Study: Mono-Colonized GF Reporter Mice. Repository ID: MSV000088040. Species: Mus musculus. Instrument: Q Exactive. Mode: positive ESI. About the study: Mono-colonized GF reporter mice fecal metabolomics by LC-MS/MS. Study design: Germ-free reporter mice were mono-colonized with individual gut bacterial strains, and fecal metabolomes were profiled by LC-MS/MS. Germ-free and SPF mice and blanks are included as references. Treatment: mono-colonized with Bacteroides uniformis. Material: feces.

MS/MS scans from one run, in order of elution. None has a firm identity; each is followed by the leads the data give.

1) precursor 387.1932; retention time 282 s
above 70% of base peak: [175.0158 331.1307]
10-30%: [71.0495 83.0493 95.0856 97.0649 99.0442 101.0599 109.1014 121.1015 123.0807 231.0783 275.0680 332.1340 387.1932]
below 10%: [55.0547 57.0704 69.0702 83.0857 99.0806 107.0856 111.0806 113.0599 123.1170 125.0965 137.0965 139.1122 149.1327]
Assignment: Tentative composition C21H27N2O5+. This scan alone may not settle the call.

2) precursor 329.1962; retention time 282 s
above 70% of base peak: [95.0856 [C7H11+] 97.0649 [C6H9O+] 99.0442 [C5H7O2+] 109.1014 [C8H13+] 113.0599 [C6H9O2+]]
30-70%: [69.0702 [C5H9+] 81.0701 [C6H9+] 101.0599 [C5H9O2+] 107.0857 [C8H11+] 111.0806 [C7H11O+] 121.1014 123.0807 123.1171 [C9H15+] 135.1171 [C10H15+] 137.0965 277.2164 295.2269]
10-30%: [55.0547 [C4H7+] 57.0340 [C3H5O+] 59.0496 [C3H7O+] 67.0546 [C5H7+] 83.0857 [C6H11+] 93.0699 [C7H9+] 115.0756 [C6H11O2+] 119.0858 [C9H11+] 125.0964 [C8H13O+] 133.1015 [C10H13+] 149.1328 [C11H17+]]
Assignment: Tentative composition C17H29O6+. Confidence 0.80.

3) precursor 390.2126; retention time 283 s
above 70% of base peak: [149.0236 [C8H5O3+]]
10-30%: [57.0704 [C4H9+] 71.0859 [C5H11+] 97.0649 [C6H9O+] 99.0442 [C5H7O2+] 123.0807 175.0159 317.1151 373.1776]
below 10%: [57.0340 59.0496 [C3H7O+] 69.0702 [C5H9+] 81.0701 83.0857 [C6H11+] 85.0650 95.0856 [C7H11+] 99.0805 [C6H11O+] 101.0598 [C5H9O2+] 109.1014 [C8H13+] 111.0807 [C7H11O+] 113.0599 [C6H9O2+] 115.0755 [C6H11O2+] 121.1014 123.1171 [C9H15+] 150.0269 167.0340 [C8H7O4+] 261.0524 318.1183]
Assignment: Tentative composition C18H32NO8+. The call may need more than this one scan. Confidence 0.63.

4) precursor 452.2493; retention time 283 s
above 70% of base peak: [97.0650 99.0442]
30-70%: [55.0548 57.0340 71.0494 95.0856 111.0805 113.0599 123.0417 123.0806]
10-30%: [59.0497 69.0338 69.0702 73.0651 81.0701 85.0650 93.0700 101.0600 107.0857 109.0651 109.1014 115.0756 121.1015 123.1170 137.0966 141.0913 221.1516 249.1834]
Assignment: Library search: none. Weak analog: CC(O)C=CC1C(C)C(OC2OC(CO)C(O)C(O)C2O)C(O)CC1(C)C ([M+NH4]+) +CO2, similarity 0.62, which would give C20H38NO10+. Tentative formulas, best first: C20H38NO10+ 0.88. The first would be C20H34O10 as [M+NH4]+. If C20H38NO10+: assigned ions: 141.0913 C8H13O2+, 123.1170 C9H15+, 115.0756 C6H11O2+, 113.0599 C6H9O2+, 111.0805 C7H11O+, 109.1014 C8H13+, 109.0651 C7H9O+, 107.0857 C8H11+, 101.0600 C5H9O2+, 99.0442 C5H7O2+, 97.0650 C6H9O+, 95.0856 C7H11+, 93.0700 C7H9+, 85.0650 C5H9O+, 81.0701 C6H9+, 73.0651 C4H9O+, 71.0494 C4H7O+, 69.0702 C5H9+, 69.0338 C4H5O+, 59.0497 C3H7O+, 57.0340 C3H5O+, 55.0548 C4H7+.

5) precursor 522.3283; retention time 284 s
above 70% of base peak: [97.0649 [C6H9O+] 99.0442 [C5H7O2+]]
30-70%: [95.0857 [C7H11+] 101.0599 [C5H9O2+] 113.0598 [C6H9O2+] 123.0807]
10-30%: [55.0548 [C4H7+] 57.0340 [C3H5O+] 59.0496 [C3H7O+] 67.0546 [C5H7+] 69.0703 [C5H9+] 71.0495 [C4H7O+] 73.0651 [C4H9O+] 79.0545 [C6H7+] 85.0285 [C4H5O2+] 93.0700 [C7H9+] 95.0492 [C6H7O+] 109.0650 [C7H9O+] 111.0806 [C7H11O+] 115.0756 [C6H11O2+] 121.1014 123.0419 123.1171 [C9H15+] 137.0966 157.0859 [C8H13O3+]]
below 10%: [85.0649 [C5H9O+] 109.1014 [C8H13+] 119.0859 [C9H11+]]
Assignment: Tentative composition C25H48NO10+. This ion alone may not settle the call. Confidence 0.68.

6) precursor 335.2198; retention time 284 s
above 70% of base peak: [335.2195 [precursor]]
30-70%: [123.0807]
10-30%: [97.0649 [C6H9O+] 109.1014 [C8H13+] 247.2035 [C15H28NaO+ loss of C3H4O3] 317.2090 [C18H30NaO3+ loss of H2O]]
below 10%: [69.0702 [C5H9+] 83.0857 [C6H11+] 95.0856 [C7H11+] 99.0442 [C5H7O2+] 99.0805 [C6H11O+] 101.0599 [C5H9O2+] 107.0856 [C8H11+] 109.0650 [C7H9O+] 111.0807 [C7H11O+] 113.0600 [C6H9O2+] 115.0755 [C6H11O2+] 119.0857 [C9H11+] 121.1015 123.1170 [C9H15+] 125.0964 [C8H13O+] 137.0966 149.1327 [C11H17+] 179.1066 [C11H15O2+] 273.2188 [C17H30NaO+ loss of CH2O3] 277.1786 [C15H26NaO3+ loss of C3H6O] 279.1933 [C15H28NaO3+ loss of C3H4O] 318.2133]
Assignment: C18H32NaO4+; most likely C18H32O4 as [M+Na]+. No structure assigned. Confidence 0.81.

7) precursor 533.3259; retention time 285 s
above 70% of base peak: [97.0649 [C6H9O+] 99.0442 [C5H7O2+] 126.0222 [C2H8NO3S+]]
30-70%: [95.0856 [C7H11+] 101.0598 [C5H9O2+] 107.0856 [C8H11+] 111.0807 [C7H11O+] 113.0599 [C6H9O2+] 121.1014 123.0807 337.2525 383.3306 462.2673 [C26H40NO4S+ loss of H9NO3]]
10-30%: [55.0547 [C4H7+] 59.0496 [C3H7O+] 67.0547 [C5H7+] 69.0703 [C5H9+] 81.0701 [C6H9+] 83.0856 [C6H11+] 99.0805 [C6H11O+] 109.0651 [C7H9O+] 109.1014 [C8H13+] 115.0757 [C6H11O2+] 123.1172 [C9H15+] 137.0966 319.2426 463.2682 480.2784 [C26H42NO5S+ loss of 2 H2O + NH3]]
Assignment: [M+NH4]+ of C26H45NO7S; probably Taurocholic acid, CC(CCC(=O)NCCS(=O)(=O)O)C1CCC2C3C(O)CC4CC(O)CCC4(C)C3CC(O)C12C or a near isomer. Confidence 0.77.

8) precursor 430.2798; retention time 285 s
above 70% of base peak: [97.0649 [C6H9O+] 99.0441 [C5H7O2+] 113.0598 [C6H9O2+] 123.0807]
30-70%: [95.0856 [C7H11+] 99.0806 [C6H11O+] 101.0598 [C5H9O2+] 109.0649 [C7H9O+] 109.1014 [C8H13+] 111.0806 [C7H11O+] 119.0858 [C9H11+] 121.1014 123.1171 [C9H15+] 137.0965]
10-30%: [57.0340 [C3H5O+] 69.0702 [C5H9+] 71.0495 [C4H7O+] 81.0701 [C6H9+] 83.0857 [C6H11+] 107.0857 [C8H11+] 111.0442 [C6H7O2+] 115.0756 [C6H11O2+] 125.0963 [C8H13O+] 127.0755 [C7H11O2+] 135.1173 [C10H15+] 141.0912 [C8H13O2+] 157.0860 [C8H13O3+] 169.0863 [C9H13O3+]]
Assignment: Tentative composition C22H40NO7+. Confidence 0.80.

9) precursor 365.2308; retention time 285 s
above 70% of base peak: [123.0806 365.2301 [precursor]]
30-70%: [97.0649 [C6H9O+] 347.2198 [C19H32NaO4+ loss of H2O]]
10-30%: [67.0546 [C5H7+] 69.0702 [C5H9+] 81.0701 [C6H9+] 85.0649 [C5H9O+] 93.0699 [C7H9+] 95.0856 [C7H11+] 99.0442 [C5H7O2+] 99.0806 [C6H11O+] 107.0858 [C8H11+] 109.0650 [C7H9O+] 109.1014 [C8H13+] 111.0807 [C7H11O+] 113.0599 [C6H9O2+] 121.1015 123.0418 [C5H8NaO2+] 123.1171 [C9H15+] 125.0964 [C8H13O+] 137.0965 151.1121 [C10H15O+] 277.2141 [C16H30NaO2+ loss of C3H4O3] 348.2232]
below 10%: [55.0547 [C4H7+] 139.0757 [C8H11O2+] 153.0910 [C9H13O2+]]
Assignment: Tentative composition C19H34NaO5+. Confidence 0.53.
Structure candidates for C19H34O5 [M+Na]+, most likely first: CCC1OC(=O)CC(O)C(C)C(O)C(C)CCC(=O)C(C)CC1C: 12%; CC1CCCOC(=O)CC(O)C(C)C(=O)C(C)C(O)C(C)CCC1: 3%; CC1CCCC(O)CCCOC(=O)CC(O)C(C)(C)C(=O)C(C)C1: 3%; not listed: 82%

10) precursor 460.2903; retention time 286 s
above 70% of base peak: [97.0649 [C6H9O+] 99.0441 [C5H7O2+] 119.0858 [C9H11+] 123.0806]
30-70%: [95.0856 [C7H11+] 107.0856 [C8H11+] 109.1014 [C8H13+] 111.0806 [C7H11O+] 113.0599 [C6H9O2+] 123.1171 [C9H15+] 135.0807 [C9H11O+]]
10-30%: [55.0548 [C4H7+] 59.0496 [C3H7O+] 69.0702 [C5H9+] 81.0700 [C6H9+] 83.0857 [C6H11+] 93.0700 [C7H9+] 99.0805 [C6H11O+] 101.0598 [C5H9O2+] 109.0649 [C7H9O+] 115.0756 [C6H11O2+] 121.1014 125.0963 [C8H13O+] 135.1171 [C10H15+] 137.0965 139.1121 [C9H15O+] 141.0914 [C8H13O2+] 157.0859 [C8H13O3+]]
Assignment: C23H42NO8+; most likely C23H38O8 as [M+NH4]+. No structure assigned. Confidence 0.80.

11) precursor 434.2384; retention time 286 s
above 70% of base peak: [97.0649 [C6H9O+] 99.0442 [C5H7O2+] 123.0807]
30-70%: [74.0967 81.0701 [C6H9+] 95.0856 [C7H11+] 101.0599 [C5H9O2+] 109.0650 [C7H9O+] 111.0806 [C7H11O+] 113.0599 [C6H9O2+] 119.0858 [C9H11+]]
10-30%: [55.0548 [C4H7+] 57.0340 [C3H5O+] 59.0496 [C3H7O+] 69.0702 [C5H9+] 73.0651 [C4H9O+] 83.0857 [C6H11+] 93.0699 [C7H9+] 99.0806 [C6H11O+] 107.0857 [C8H11+] 109.1013 [C8H13+] 115.0756 [C6H11O2+] 120.0891 121.1015 123.1171 [C9H15+] 125.0964 [C8H13O+] 141.0915 [C8H13O2+] 153.0911 [C9H13O2+]]
Assignment: Tentative composition C20H36NO9+. Confidence 0.62.

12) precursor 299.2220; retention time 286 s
above 70% of base peak: [95.0856 [C7H11+] 109.1014 [C8H13+] 135.1172 [C10H15+] 282.2791]
30-70%: [69.0702 [C5H9+] 81.0701 [C6H9+] 107.0857 [C8H11+] 111.0806 [C7H11O+] 121.1014 137.0964 155.1068 [C9H15O2+] 245.1903 [C17H25O+ loss of 3 H2O] 263.2007 [C17H27O2+ loss of 2 H2O] 265.2162]
10-30%: [83.0857 [C6H11+] 93.0700 [C7H9+] 97.0649 [C6H9O+] 97.1012 [C7H13+] 111.1169 [C8H15+] 113.0599 [C6H9O2+] 119.0858 [C9H11+] 123.0807 123.1171 [C9H15+] 149.1326 [C11H17+] 151.1121 [C10H15O+] 151.1485 [C11H19+] 189.1642 [C14H21+] 299.2219 [precursor]]
Assignment: C17H31O4+; most likely C17H30O4 as [M+H]+. No structure assigned. Confidence 0.81.

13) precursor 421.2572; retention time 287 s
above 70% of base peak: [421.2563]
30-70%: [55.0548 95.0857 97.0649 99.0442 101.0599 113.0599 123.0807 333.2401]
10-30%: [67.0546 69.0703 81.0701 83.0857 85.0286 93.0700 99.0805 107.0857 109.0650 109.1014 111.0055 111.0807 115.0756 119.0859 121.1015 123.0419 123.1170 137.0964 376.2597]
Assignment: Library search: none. No confident formula. By mass alone: 123.1170 C9H15+, 119.0859 C9H11+, 115.0756 C6H11O2+, 113.0599 C6H9O2+, 111.0807 C7H11O+, 109.1014 C8H13+, 109.0650 C7H9O+, 107.0857 C8H11+, 101.0599 C5H9O2+, 99.0805 C6H11O+, 99.0442 C5H7O2+, 97.0649 C6H9O+, 95.0857 C7H11+, 93.0700 C7H9+, 85.0286 C4H5O2+, 83.0857 C6H11+, 81.0701 C6H9+, 69.0703 C5H9+, 67.0546 C5H7+, 55.0548 C4H7+.

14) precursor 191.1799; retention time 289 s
above 70% of base peak: [109.1014 [C8H13+ loss of C6H10] 121.1015 128.0196 135.1172 [C10H15+ loss of C4H8] 191.1799 [precursor]]
30-70%: [83.0857 [C6H11+] 95.0856 [C7H11+ loss of C7H12] 107.0857 [C8H11+ loss of C6H12] 119.0495 123.1171 [C9H15+ loss of C5H8]]
10-30%: [55.0548 [C4H7+] 67.0546 [C5H7+] 69.0702 [C5H9+] 81.0701 [C6H9+] 93.0700 [C7H9+ loss of C7H14] 97.1014 [C7H13+ loss of C7H10] 110.0089 119.0859 [C9H11+ loss of C5H12] 133.1017 [C10H13+ loss of C4H10] 149.1328 [C11H17+ loss of C3H6] 151.1119]
below 10%: [100.0245 105.0701 [C8H9+ loss of C6H14] 122.1048 135.0807 137.1330 [C10H17+ loss of C4H6] 146.0303 175.1123]
Assignment: Tentative composition C14H23+. Confidence 0.80.

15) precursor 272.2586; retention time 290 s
above 70% of base peak: [109.1014 [C8H13+] 123.1171 [C9H15+]]
30-70%: [95.0856 [C7H11+] 97.1012 [C7H13+] 121.1014 127.1120 [C8H15O+] 137.1329 [C10H17+] 193.1957 [C14H25+ loss of C2H9NO2] 237.1850]
10-30%: [55.0547 [C4H7+] 69.0703 [C5H9+] 81.0701 [C6H9+] 83.0857 [C6H11+] 90.9767 97.0650 [C6H9O+] 99.0442 [C5H7O2+] 107.0857 [C8H11+] 113.0600 [C6H9O2+] 123.0807 133.1016 [C10H13+] 135.1172 [C10H15+] 137.0966 151.1485 203.1800 209.1905 [C14H25O+ loss of C2H9NO] 221.1900 255.1954 257.2114]
Assignment: C16H34NO2+; most likely C16H30O2 as [M+NH4]+. No structure assigned. Confidence 0.83.

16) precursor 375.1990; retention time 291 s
above 70% of base peak: [375.1989 [precursor]]
10-30%: [211.0791 [C11H15O2S+] 358.1962 [C22H30O2S+•]]
below 10%: [57.0704 [C4H9+] 69.0702 [C5H9+] 81.0701 83.0857 [C6H11+] 95.0856 [C7H11+] 97.0649 [C6H9O+] 99.0441 [C5H7O2+] 99.0806 [C6H11O+] 101.0599 [C5H9O2+] 107.0857 [C8H11+] 109.1014 [C8H13+] 113.0598 [C6H9O2+] 121.1014 123.0806 123.1170 [C9H15+] 127.0214 [C6H7OS+] 155.0163 [C7H7O2S+] 163.1481 212.0824 302.1335 319.1366 [C18H23O3S+ loss of C4H8] 320.1396 343.1727 [C21H27O2S+ loss of CH4O] 344.1763 359.1996]
Assignment: C22H31O3S+; most likely C22H30O3S as [M+H]+. No structure assigned. Confidence 0.73.
Structure candidates for C22H30O3S [M+H]+, most likely first: Cc1cc(O)c(C(C)(C)C)cc1S(=O)c1cc(C(C)(C)C)c(O)cc1C: 36%; Cc1cc(S(=O)c2cc(C)c(O)c(C(C)(C)C)c2)cc(C(C)(C)C)c1O: 18%; not listed: 46%

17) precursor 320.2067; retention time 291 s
above 70% of base peak: [73.0651 [C4H9O+]]
30-70%: [69.0702 [C5H9+] 97.0649 [C6H9O+] 115.0755 [C6H11O2+] 123.0807]
10-30%: [55.0547 [C4H7+] 57.0340 [C3H5O+] 59.0497 [C3H7O+] 67.0546 [C5H7+] 71.0495 [C4H7O+] 81.0701 [C6H9+] 83.0857 [C6H11+] 85.0649 [C5H9O+] 95.0855 [C7H11+] 99.0440 [C5H7O2+] 101.0598 [C5H9O2+] 109.1014 [C8H13+] 111.0806 [C7H11O+] 113.0599 [C6H9O2+] 121.1015 123.1171 [C9H15+] 131.0707 [C6H11O3+] 141.0914 [C8H13O2+] 173.1177 [C9H17O3+]]
below 10%: [119.0858 [C9H11+] 247.1671 279.1937 320.2065 [precursor]]
Assignment: C15H30NO6+; most likely C15H26O6 as [M+NH4]+. No structure assigned. Confidence 0.86.

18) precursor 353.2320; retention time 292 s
above 70% of base peak: [123.0807]
30-70%: [95.0856 [C7H11+] 97.0649 [C6H9O+] 99.0441 [C5H7O2+] 109.1014 [C8H13+] 121.1014]
10-30%: [69.0702 [C5H9+] 81.0701 [C6H9+] 83.0857 [C6H11+] 99.0806 [C6H11O+] 101.0599 [C5H9O2+] 107.0857 [C8H11+] 111.0806 [C7H11O+] 119.0857 [C9H11+] 123.0420 123.1171 [C9H15+] 124.0842 125.0964 [C8H13O+] 133.1015 [C10H13+] 135.1169 [C10H15+] 137.0966 139.1120 [C9H15O+] 141.0914 [C8H13O2+] 149.1328 [C11H17+] 159.1170 [C12H15+] 353.2312 [precursor]]
below 10%: [113.0599 [C6H9O2+] 139.0757 [C8H11O2+]]
Assignment: C20H33O5+; most likely C20H32O5 as [M+H]+. No structure assigned. Confidence 0.74.

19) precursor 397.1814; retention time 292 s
above 70% of base peak: [123.0807 397.1812 [precursor]]
30-70%: [69.0702 [C5H9+] 85.0286 [C4H5O2+] 95.0856 [C7H11+] 97.0649 [C6H9O+] 99.0441 [C5H7O2+] 107.0856 [C8H11+] 109.0651 [C7H9O+] 109.1013 [C8H13+] 111.0443 [C6H7O2+] 113.0597 [C6H9O2+] 121.1014 123.1173 [C9H15+] 137.0964]
10-30%: [81.0701 [C6H9+] 93.0701 [C7H9+] 99.0807 [C6H11O+] 101.0600 [C5H9O2+] 111.0809 [C7H11O+] 119.0861 [C9H11+] 123.0419 [C5H8NaO2+] 125.0966 [C8H13O+] 133.1019 [C10H13+] 139.0761 [C8H11O2+] 153.0914 [C9H13O2+] 169.0863 [C9H13O3+] 363.2537]
Assignment: C22H30NaO3S+; most likely C22H30O3S as [M+Na]+. No structure assigned. This ion alone may not settle the call. Confidence 0.70.
